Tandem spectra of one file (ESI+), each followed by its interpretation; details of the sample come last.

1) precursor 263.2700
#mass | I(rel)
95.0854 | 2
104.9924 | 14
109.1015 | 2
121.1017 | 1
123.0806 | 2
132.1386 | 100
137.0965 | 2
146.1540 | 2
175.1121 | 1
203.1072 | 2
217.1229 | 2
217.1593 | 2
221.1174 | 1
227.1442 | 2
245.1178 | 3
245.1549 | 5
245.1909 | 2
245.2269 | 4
Best ion formula, uncertain: C14H35N2O2+. (p = 0.74). Retention time: 654 s.
Fragment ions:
- 132.1386 C7H18NO+

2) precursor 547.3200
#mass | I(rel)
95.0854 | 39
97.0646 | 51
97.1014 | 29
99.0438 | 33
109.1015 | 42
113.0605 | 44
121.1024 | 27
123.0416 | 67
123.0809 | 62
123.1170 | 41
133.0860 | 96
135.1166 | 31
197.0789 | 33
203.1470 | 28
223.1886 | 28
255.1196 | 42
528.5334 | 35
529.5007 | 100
By mass alone: 135.1166 C10H15+, 123.1170 C9H15+, 123.0809 C8H11O+, 113.0605 C6H9O2+, 109.1015 C8H13+, 97.1014 C7H13+, 95.0854 C7H11+. Retention time: 667 s.

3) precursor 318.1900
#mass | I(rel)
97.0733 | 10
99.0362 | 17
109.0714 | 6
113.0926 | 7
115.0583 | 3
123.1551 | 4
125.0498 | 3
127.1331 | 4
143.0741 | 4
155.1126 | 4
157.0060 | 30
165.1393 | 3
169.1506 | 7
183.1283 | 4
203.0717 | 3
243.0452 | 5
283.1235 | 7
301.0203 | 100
Composition C15H28NO6+; not identified further. This scan alone may not settle the call. Much of the strong signal is not assigned to this ion. Retention time: 653 s.

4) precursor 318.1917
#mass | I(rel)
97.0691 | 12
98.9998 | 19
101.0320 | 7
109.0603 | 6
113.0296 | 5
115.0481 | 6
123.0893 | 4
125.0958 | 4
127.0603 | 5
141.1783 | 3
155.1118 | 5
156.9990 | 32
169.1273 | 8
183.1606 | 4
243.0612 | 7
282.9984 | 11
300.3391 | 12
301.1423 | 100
Composition C15H28NO6+; not identified further. This scan alone may not settle the call. Much of the strong signal is not assigned to this ion. Retention time: 683 s.

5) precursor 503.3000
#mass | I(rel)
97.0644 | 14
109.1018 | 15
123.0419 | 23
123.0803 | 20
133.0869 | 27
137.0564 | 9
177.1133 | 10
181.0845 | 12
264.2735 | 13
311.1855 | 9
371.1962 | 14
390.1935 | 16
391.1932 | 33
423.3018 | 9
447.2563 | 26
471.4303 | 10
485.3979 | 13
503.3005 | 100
By mass alone: 133.0869 C6H13O3+, 109.1018 C8H13+. Possible markers: 133.0869 (polyethylene glycol unit). Retention time: 684 s.

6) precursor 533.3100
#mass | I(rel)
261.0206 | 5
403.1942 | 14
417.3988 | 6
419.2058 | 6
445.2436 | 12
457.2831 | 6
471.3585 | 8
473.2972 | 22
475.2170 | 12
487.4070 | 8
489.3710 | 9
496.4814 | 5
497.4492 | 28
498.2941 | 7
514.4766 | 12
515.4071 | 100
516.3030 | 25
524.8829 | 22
Best ion formula, uncertain: C30H45O8+. This scan alone may not settle the call. Much of the strong signal is not assigned to this ion. Retention time: 684 s.

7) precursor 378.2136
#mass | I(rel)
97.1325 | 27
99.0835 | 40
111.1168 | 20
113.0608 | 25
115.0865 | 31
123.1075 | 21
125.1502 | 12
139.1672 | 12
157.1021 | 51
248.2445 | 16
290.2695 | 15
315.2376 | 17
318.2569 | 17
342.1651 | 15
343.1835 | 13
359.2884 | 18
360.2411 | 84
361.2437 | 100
By mass alone: 157.1021 C12H13+, 115.0865 C5H11N2O+, 111.1168 C8H15+. Retention time: 688 s.

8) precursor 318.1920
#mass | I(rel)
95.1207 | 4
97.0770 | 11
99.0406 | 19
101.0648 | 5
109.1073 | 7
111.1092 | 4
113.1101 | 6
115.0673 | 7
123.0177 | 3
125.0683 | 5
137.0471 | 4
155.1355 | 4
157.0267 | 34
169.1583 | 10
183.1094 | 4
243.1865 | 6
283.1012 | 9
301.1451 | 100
Composition C15H28NO6+; not identified further. This scan alone may not settle the call. Much of the strong signal is not assigned to this ion. Retention time: 672 s.

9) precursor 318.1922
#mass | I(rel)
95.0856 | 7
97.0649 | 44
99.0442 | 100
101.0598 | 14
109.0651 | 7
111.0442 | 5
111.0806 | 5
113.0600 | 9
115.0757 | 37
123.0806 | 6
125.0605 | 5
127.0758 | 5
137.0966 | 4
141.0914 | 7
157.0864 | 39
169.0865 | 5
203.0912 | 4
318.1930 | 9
Ion C15H28NO6+, likely [M+NH4]+ of C15H24O6; structure open. (p = 0.88). Retention time: 662 s.
Ranked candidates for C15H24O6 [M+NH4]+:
- CC=COC1C(C2COC(C)(C)O2)OC2OC(C)(C)OC21 (11%)
- none of these (89%)
Fragment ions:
- 318.1930 C15H28NO6+ precursor
- 203.0912 C9H15O5+
- 169.0865 C9H13O3+
- 157.0864 C8H13O3+
- 141.0914 C8H13O2+
- 137.0966 C9H13O+
- 127.0758 C7H11O2+
- 125.0605 C7H9O2+
- 123.0806 C8H11O+
- 115.0757 C6H11O2+
- 113.0600 C6H9O2+
- 111.0806 C7H11O+
- 111.0442 C6H7O2+
- 109.0651 C7H9O+
- 101.0598 C5H9O2+
- 99.0442 C5H7O2+
- 97.0649 C6H9O+
- 95.0856 C7H11+

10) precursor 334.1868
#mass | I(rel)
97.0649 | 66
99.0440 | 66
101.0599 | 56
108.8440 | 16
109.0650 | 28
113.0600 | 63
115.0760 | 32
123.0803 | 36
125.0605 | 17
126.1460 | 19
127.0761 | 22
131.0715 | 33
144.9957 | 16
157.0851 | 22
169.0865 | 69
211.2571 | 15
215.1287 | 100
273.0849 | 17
Best ion formula, uncertain: C15H28NO7+. The call may need more than this one scan. (p = 0.80). Retention time: 679 s.
Fragment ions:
- 215.1287 C11H19O4+
- 169.0865 C9H13O3+
- 131.0715 C6H11O3+
- 127.0761 C7H11O2+
- 125.0605 C7H9O2+
- 123.0803 C8H11O+
- 115.0760 C6H11O2+
- 113.0600 C6H9O2+
- 109.0650 C7H9O+
- 101.0599 C5H9O2+
- 99.0440 C5H7O2+
- 97.0649 C6H9O+

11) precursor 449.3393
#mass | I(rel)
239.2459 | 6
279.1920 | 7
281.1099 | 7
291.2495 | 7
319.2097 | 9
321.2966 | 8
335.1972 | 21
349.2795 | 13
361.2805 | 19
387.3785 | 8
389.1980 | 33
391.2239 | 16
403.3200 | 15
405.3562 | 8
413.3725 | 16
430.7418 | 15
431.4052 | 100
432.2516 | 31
Best ion formula, uncertain: C26H45N2O4+. This scan alone may not settle the call. Retention time: 681 s.

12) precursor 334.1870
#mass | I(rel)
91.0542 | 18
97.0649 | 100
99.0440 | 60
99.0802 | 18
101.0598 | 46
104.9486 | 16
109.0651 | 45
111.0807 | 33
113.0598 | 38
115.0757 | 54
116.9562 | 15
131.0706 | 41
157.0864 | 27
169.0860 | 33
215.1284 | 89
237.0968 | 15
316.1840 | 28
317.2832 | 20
Best ion formula, uncertain: C15H28NO7+. The call may need more than this one scan. (p = 0.79). Retention time: 661 s.
Fragment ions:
- 237.0968 C9H17O7+ loss of C6H11N
- 215.1284 C11H19O4+
- 169.0860 C9H13O3+
- 157.0864 C8H13O3+
- 131.0706 C6H11O3+
- 115.0757 C6H11O2+
- 113.0598 C6H9O2+
- 111.0807 C7H11O+
- 109.0651 C7H9O+
- 101.0598 C5H9O2+
- 99.0802 C6H11O+
- 99.0440 C5H7O2+
- 97.0649 C6H9O+
- 91.0542 C7H7+

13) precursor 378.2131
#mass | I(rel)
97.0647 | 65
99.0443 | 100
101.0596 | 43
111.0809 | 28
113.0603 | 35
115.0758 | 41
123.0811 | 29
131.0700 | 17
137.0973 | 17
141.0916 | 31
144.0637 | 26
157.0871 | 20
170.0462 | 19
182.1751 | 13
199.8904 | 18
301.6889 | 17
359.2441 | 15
Best ion formula, uncertain: C17H32NO8+. The call may need more than this one scan. (p = 0.68). Retention time: 680 s.
Fragment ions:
- 170.0462 C7H8NO4+
- 157.0871 C8H13O3+
- 141.0916 C8H13O2+
- 137.0973 C9H13O+
- 131.0700 C6H11O3+
- 123.0811 C8H11O+
- 115.0758 C6H11O2+
- 113.0603 C6H9O2+
- 111.0809 C7H11O+
- 101.0596 C5H9O2+
- 99.0443 C5H7O2+
- 97.0647 C6H9O+

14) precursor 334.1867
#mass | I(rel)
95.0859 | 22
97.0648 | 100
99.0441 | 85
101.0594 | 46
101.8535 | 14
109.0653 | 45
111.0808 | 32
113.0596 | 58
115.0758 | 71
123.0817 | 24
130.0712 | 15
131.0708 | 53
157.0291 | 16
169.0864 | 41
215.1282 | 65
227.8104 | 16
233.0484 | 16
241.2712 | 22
Best ion formula, uncertain: C15H28NO7+. The call may need more than this one scan. (p = 0.81). Retention time: 670 s.
Fragment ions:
- 215.1282 C11H19O4+
- 169.0864 C9H13O3+
- 131.0708 C6H11O3+
- 123.0817 C8H11O+
- 115.0758 C6H11O2+
- 113.0596 C6H9O2+
- 111.0808 C7H11O+
- 109.0653 C7H9O+
- 101.0594 C5H9O2+
- 99.0441 C5H7O2+
- 97.0648 C6H9O+
- 95.0859 C7H11+

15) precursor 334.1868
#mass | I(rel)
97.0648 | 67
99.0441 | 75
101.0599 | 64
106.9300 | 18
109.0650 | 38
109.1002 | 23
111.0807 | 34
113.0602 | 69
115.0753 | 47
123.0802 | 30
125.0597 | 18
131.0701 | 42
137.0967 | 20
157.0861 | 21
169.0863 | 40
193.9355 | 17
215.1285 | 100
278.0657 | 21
Best ion formula, uncertain: C15H28NO7+. The call may need more than this one scan. (p = 0.80). Retention time: 688 s.
Fragment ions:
- 215.1285 C11H19O4+
- 169.0863 C9H13O3+
- 157.0861 C8H13O3+
- 137.0967 C9H13O+
- 131.0701 C6H11O3+
- 125.0597 C7H9O2+
- 123.0802 C8H11O+
- 115.0753 C6H11O2+
- 113.0602 C6H9O2+
- 111.0807 C7H11O+
- 109.0650 C7H9O+
- 101.0599 C5H9O2+
- 99.0441 C5H7O2+
- 97.0648 C6H9O+

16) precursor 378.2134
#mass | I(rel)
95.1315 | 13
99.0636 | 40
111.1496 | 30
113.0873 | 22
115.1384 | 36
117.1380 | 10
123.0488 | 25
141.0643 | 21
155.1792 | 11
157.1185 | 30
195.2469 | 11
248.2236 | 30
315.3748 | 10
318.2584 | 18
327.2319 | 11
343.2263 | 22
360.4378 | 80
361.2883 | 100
By mass alone: 155.1792 C11H23+. Retention time: 661 s.

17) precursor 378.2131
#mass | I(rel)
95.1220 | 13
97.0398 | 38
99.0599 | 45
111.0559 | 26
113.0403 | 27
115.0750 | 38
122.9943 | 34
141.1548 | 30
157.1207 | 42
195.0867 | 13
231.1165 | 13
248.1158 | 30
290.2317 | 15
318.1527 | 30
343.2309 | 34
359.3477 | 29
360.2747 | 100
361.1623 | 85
By mass alone: 111.0559 C5H7N2O+, 97.0398 C4H5N2O+. Retention time: 680 s.

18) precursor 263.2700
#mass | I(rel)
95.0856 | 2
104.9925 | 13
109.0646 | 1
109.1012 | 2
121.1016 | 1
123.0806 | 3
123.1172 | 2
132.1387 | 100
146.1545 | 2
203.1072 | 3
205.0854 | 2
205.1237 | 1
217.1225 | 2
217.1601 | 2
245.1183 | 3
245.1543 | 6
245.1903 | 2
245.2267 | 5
Best ion formula, uncertain: C14H35N2O2+. (p = 0.74). Retention time: 663 s.
Fragment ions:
- 132.1387 C7H18NO+

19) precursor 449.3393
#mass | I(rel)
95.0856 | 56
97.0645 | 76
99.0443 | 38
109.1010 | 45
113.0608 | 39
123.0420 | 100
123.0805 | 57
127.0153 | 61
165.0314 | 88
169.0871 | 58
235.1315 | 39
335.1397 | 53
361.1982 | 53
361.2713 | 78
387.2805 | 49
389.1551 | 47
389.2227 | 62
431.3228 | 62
Best ion formula, uncertain: C26H45N2O4+. This scan alone may not settle the call. Retention time: 680 s.

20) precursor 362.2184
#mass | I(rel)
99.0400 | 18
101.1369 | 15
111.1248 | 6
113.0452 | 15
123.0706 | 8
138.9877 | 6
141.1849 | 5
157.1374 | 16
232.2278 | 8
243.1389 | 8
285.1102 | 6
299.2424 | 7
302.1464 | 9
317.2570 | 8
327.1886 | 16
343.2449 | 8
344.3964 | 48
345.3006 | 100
Composition C17H32NO7+; not identified further. This scan alone may not settle the call. Retention time: 675 s.

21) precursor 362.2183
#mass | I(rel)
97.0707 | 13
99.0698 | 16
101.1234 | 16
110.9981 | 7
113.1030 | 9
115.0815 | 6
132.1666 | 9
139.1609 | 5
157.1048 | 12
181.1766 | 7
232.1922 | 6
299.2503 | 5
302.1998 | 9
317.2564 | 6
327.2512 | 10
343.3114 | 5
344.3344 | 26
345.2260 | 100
Best ion formula, uncertain: C17H32NO7+. This scan alone may not settle the call. Retention time: 666 s.

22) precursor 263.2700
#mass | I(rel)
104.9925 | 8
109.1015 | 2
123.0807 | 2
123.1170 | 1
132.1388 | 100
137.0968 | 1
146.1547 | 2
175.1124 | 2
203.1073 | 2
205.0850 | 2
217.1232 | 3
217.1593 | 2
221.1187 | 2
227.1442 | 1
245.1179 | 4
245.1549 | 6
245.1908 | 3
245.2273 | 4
Best ion formula, uncertain: C14H35N2O2+. (p = 0.74). Retention time: 676 s.
Fragment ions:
- 132.1388 C7H18NO+

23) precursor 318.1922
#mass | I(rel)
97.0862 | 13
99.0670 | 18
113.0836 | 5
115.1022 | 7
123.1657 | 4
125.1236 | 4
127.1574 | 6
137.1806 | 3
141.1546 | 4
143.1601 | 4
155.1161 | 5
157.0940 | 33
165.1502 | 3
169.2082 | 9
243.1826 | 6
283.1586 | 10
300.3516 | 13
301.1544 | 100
Composition C15H28NO6+; not identified further. This scan alone may not settle the call. Retention time: 663 s.

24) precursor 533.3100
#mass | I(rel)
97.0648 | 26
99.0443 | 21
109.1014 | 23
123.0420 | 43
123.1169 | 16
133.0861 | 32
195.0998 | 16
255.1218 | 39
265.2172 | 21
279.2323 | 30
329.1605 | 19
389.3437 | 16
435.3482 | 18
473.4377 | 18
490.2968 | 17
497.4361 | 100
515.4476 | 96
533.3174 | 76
Best ion formula, uncertain: C28H46NaO8+. This scan alone may not settle the call. (p = 0.73). Retention time: 683 s.
Fragment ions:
- 329.1605 C16H25O7+
- 279.2323 C18H31O2+
- 265.2172 C17H29O2+
- 255.1218 C11H20NaO5+
- 195.0998 C9H16NaO3+
- 123.1169 C9H15+
- 123.0420 C5H8NaO2+
- 109.1014 C8H13+
- 99.0443 C5H7O2+
- 97.0648 C6H9O+

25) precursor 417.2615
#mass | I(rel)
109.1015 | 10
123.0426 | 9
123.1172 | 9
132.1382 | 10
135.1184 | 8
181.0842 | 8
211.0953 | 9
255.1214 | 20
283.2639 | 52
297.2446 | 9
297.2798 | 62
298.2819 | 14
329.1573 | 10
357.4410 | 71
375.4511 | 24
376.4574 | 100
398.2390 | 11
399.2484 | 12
By mass alone: 132.1382 C7H18NO+, 123.1172 C9H15+, 109.1015 C8H13+. Retention time: 685 s.

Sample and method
Acquired on: LTQ Velos ETD
Study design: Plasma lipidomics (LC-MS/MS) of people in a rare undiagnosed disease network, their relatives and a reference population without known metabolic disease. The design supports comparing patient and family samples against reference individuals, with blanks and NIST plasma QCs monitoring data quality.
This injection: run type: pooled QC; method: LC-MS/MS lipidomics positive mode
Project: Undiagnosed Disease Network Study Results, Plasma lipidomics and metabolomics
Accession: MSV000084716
